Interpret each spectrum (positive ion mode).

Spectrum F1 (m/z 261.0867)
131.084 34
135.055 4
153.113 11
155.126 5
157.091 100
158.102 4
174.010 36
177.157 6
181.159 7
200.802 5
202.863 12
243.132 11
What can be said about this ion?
Ion formula probably C8H18N2NaO4S+. This scan alone may not settle the call. Retention time: 106 s.

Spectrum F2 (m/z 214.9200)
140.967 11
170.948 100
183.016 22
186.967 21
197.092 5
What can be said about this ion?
Likely inorganic or metal-containing ion. (p = 0.80). Retention time: 96 s.

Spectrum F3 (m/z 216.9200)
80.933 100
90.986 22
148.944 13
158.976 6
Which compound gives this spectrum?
Likely inorganic or metal-containing ion. (p = 0.80). Retention time: 108 s.

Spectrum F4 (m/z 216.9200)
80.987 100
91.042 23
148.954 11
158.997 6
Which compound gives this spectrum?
Likely inorganic or metal-containing ion. (p = 0.80). Retention time: 104 s.

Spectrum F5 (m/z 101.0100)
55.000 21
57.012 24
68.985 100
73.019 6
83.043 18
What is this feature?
Likely inorganic or metal-containing ion. This scan alone may not settle the call. (p = 0.71). Retention time: 91 s.

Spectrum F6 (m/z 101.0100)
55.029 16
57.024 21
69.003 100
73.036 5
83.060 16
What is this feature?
Likely inorganic or metal-containing ion. This scan alone may not settle the call. (p = 0.78). Retention time: 92 s.

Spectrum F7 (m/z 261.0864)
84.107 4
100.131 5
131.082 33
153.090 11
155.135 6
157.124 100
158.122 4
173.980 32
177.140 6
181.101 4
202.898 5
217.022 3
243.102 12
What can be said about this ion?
Ion formula C8H18N2NaO4S+; adduct and structure open. This scan alone may not settle the call. Much of the strong signal is not assigned to this ion. Retention time: 107 s.

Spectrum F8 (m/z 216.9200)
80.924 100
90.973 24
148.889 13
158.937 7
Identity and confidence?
Likely inorganic or metal-containing ion. (p = 0.65). Retention time: 107 s.

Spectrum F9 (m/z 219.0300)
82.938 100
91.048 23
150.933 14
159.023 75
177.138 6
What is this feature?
Likely inorganic or metal-containing ion. This scan alone may not settle the call. (p = 0.78). Retention time: 106 s.

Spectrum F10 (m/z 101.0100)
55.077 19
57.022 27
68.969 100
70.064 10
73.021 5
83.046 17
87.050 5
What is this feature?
Likely inorganic or metal-containing ion. This scan alone may not settle the call. (p = 0.78). Retention time: 97 s.

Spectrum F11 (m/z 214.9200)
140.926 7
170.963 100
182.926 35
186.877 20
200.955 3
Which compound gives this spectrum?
Likely inorganic or metal-containing ion. (p = 0.65). Retention time: 93 s.

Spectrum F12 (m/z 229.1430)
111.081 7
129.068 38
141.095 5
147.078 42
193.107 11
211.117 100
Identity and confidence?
Ion formula probably C12H21O4+. This scan alone may not settle the call. Much of the strong signal is not assigned to this ion. Retention time: 85 s.

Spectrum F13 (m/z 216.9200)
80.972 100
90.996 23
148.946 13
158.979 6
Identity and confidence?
Likely inorganic or metal-containing ion. (p = 0.80). Retention time: 105 s.

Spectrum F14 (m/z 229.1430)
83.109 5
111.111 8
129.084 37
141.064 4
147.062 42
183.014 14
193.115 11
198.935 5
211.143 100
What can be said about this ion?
Ion formula probably C12H21O4+. This scan alone may not settle the call. Much of the strong signal is not assigned to this ion. Retention time: 86 s.

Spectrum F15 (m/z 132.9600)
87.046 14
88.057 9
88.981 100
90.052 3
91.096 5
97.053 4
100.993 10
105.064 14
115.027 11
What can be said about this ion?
Likely inorganic or metal-containing ion. This scan alone may not settle the call. (p = 0.78). Retention time: 84 s.

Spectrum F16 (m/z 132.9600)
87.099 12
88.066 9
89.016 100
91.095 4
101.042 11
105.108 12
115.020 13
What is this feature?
Likely inorganic or metal-containing ion. This scan alone may not settle the call. (p = 0.78). Retention time: 83 s.

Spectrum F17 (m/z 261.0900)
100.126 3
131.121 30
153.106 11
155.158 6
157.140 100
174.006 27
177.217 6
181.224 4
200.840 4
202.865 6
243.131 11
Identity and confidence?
Ion formula probably C8H18N2NaO4S+. This scan alone may not settle the call. Much of the strong signal is not assigned to this ion. Retention time: 107 s.

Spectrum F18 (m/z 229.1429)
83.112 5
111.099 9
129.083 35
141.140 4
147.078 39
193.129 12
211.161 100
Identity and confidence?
Ion formula probably C12H21O4+. This scan alone may not settle the call. Much of the strong signal is not assigned to this ion. Retention time: 84 s.

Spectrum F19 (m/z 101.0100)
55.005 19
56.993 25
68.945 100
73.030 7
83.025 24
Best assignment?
Likely inorganic or metal-containing ion. This scan alone may not settle the call. (p = 0.78). Retention time: 90 s.

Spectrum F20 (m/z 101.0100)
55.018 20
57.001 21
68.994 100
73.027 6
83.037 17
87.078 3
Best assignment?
Likely inorganic or metal-containing ion. This scan alone may not settle the call. (p = 0.78). Retention time: 91 s.

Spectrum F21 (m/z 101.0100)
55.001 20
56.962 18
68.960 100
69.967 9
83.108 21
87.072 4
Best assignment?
Likely inorganic or metal-containing ion. This scan alone may not settle the call. (p = 0.78). Retention time: 98 s.

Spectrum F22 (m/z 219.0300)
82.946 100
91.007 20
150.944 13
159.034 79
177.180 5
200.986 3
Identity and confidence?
Likely inorganic or metal-containing ion. This scan alone may not settle the call. (p = 0.78). Retention time: 107 s.

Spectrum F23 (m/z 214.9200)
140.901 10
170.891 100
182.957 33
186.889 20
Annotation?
Likely inorganic or metal-containing ion. This scan alone may not settle the call. (p = 0.78). Retention time: 94 s.

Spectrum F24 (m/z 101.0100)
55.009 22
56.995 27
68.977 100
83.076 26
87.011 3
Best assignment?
Likely inorganic or metal-containing ion. This scan alone may not settle the call. (p = 0.78). Retention time: 89 s.

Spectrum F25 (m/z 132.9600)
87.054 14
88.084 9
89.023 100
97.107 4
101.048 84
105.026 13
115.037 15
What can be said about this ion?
Likely inorganic or metal-containing ion. This scan alone may not settle the call. (p = 0.78). Retention time: 86 s.

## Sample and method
Organism or sample type: Homo sapiens
Mass spectrometer: LTQ Orbitrap Velos (Thermo Scientific)
Material: maternal plasma
Project: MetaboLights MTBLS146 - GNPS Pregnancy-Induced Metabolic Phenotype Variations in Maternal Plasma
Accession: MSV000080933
